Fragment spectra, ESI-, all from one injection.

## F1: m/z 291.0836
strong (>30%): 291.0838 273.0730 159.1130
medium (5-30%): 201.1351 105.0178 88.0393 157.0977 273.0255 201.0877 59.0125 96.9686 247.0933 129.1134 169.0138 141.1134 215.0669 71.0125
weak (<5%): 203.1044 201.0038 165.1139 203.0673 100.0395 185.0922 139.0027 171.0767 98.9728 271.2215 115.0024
Fragments with one fitting formula: 115.0024 C4H3O4-, 105.0178 C3H5O4-, 100.0395 C4H6NO2-, 88.0393 C3H6NO2-, 71.0125 C3H3O2-, 59.0125 C2H3O2-. Elutes at 9.6 min. Collision energy 30.

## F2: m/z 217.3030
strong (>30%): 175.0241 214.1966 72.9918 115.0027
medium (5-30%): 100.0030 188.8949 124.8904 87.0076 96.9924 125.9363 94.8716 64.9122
Not annotated. Elutes at 6.3 min. Collision energy 30.

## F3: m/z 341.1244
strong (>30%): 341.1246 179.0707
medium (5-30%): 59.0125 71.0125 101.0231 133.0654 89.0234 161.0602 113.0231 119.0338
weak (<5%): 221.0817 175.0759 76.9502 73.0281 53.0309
Candidate ion formulas, none certain: C16H21O8- 0.87; C17H17N4O4- 0.09. The first would be C16H22O8 as [M-H]-. Under C16H21O8-: assigned ions: 179.0707 C10H11O3-, 161.0602 C10H9O2-, 133.0654 C9H9O-, 119.0338 C4H7O4-, 113.0231 C5H5O3-, 101.0231 C4H5O3-, 89.0234 C3H5O3-, 71.0125 C3H3O2-, 59.0125 C2H3O2-. Mass differences fit C6H10O5 to 179.0707. Elutes at 7.1 min. Collision energy 30.

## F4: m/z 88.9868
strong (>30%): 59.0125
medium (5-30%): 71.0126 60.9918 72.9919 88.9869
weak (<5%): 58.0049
Fragments with one fitting formula: 72.9919 C2HO3-. The spectrum may be mixed. Elutes at 7.5 min. Collision energy 30.

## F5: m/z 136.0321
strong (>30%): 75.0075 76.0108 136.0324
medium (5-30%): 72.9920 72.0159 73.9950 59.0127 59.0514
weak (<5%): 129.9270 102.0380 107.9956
Mass differences fit C2H4O2 to 76.0108. Elutes at 8.0 min. Collision energy 30.

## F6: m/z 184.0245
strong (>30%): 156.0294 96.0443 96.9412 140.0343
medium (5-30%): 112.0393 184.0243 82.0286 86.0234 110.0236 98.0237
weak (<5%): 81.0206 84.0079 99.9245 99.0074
Likely formula C7H7NO5 ([M-H]-, ion C7H6NO5-). Elutes at 8.1 min. Collision energy 30.
Annotated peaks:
184.0243 C7H6NO5- precursor
156.0294 C6H6NO4- loss of CO
140.0343 C6H6NO3- loss of CO2
112.0393 C5H6NO2- loss of C2O3
110.0236 C5H4NO2- loss of C2H2O3
98.0237 C4H4NO2- loss of C3H2O3
96.0443 C5H6NO- loss of C2O4
86.0234 C3H4NO2- loss of C4H2O3
84.0079 C3H2NO2-
82.0286 C4H4NO-

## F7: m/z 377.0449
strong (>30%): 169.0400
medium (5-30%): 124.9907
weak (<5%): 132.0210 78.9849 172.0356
Candidate ion formulas, none certain: C16H13N2O7S- 0.44. Elutes at 6.8 min. Collision energy 30.

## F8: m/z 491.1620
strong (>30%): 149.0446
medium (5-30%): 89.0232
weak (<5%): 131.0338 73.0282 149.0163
Candidate ion formulas, none certain: C30H23N2O5- 0.09. Fragments with one fitting formula: 89.0232 C3H5O3-. Elutes at 8.3 min. Collision energy 30.

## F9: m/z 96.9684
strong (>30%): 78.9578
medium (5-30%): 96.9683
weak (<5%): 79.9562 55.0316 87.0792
Reads as inorganic or metal-containing ion. Elutes at 10.6 min. Collision energy 30.

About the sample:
Organism: Arabidopsis thaliana
Acquired on: Thermo Q Exactive HF hybrid Orbitrap
Preparation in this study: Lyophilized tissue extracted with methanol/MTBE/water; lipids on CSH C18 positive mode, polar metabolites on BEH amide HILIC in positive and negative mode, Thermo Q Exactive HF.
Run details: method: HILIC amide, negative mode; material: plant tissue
Data set: Arabidopsis Nit1 knockout metabolomics
